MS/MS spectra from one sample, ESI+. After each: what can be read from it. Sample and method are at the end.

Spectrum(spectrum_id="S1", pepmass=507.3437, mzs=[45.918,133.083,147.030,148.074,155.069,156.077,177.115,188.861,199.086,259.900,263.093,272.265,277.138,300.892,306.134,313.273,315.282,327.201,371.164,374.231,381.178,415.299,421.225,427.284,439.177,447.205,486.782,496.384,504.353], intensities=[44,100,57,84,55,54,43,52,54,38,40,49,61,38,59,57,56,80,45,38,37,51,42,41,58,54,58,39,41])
Best ion formula, uncertain: C26H52O7P+. This ion alone may not settle the call. RT 389 s.

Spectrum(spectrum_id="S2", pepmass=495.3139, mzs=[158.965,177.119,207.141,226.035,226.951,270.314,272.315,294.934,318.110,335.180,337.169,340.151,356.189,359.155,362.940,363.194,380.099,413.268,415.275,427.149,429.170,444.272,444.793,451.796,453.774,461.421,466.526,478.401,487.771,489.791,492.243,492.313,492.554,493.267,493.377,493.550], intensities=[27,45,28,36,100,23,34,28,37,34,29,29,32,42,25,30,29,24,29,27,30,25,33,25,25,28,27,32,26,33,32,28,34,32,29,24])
Best ion formula, uncertain: C29H44NaO5+. This ion alone may not settle the call. RT 606 s.

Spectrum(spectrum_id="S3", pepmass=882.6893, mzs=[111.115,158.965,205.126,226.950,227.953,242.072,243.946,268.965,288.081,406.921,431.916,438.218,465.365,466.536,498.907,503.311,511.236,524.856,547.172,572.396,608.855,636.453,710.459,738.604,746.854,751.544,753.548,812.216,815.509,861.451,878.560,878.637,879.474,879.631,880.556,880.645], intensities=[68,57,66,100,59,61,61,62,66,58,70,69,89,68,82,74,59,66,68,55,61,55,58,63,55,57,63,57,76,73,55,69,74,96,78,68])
Best ion formula, uncertain: C54H92NO8+. This ion alone may not settle the call. RT 637 s.

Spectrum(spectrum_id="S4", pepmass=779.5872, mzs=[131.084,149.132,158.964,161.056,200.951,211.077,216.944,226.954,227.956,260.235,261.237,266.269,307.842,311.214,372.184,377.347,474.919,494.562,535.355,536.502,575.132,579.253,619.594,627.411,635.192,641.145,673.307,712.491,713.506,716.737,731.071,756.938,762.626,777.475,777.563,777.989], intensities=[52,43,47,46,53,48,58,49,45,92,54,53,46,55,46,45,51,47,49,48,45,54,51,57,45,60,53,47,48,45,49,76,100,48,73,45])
Best ion formula, uncertain: C42H83O12+. This ion alone may not settle the call. RT 667 s.

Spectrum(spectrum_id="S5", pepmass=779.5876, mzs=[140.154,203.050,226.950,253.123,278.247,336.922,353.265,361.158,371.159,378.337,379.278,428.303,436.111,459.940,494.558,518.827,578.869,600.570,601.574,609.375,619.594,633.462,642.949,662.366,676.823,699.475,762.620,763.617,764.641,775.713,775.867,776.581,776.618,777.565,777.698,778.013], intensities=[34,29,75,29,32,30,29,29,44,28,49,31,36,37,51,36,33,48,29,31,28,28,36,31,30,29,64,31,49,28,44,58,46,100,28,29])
Best ion formula, uncertain: C42H83O12+. This ion alone may not settle the call. RT 668 s.

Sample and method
Organism or sample type: Cyanobacteria
MS platform: maXis
Preparation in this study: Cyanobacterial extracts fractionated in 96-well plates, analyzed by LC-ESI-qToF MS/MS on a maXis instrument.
Method: LC-ESI-qToF MS/MS, maXis
Dataset: Cyanobacteria
MassIVE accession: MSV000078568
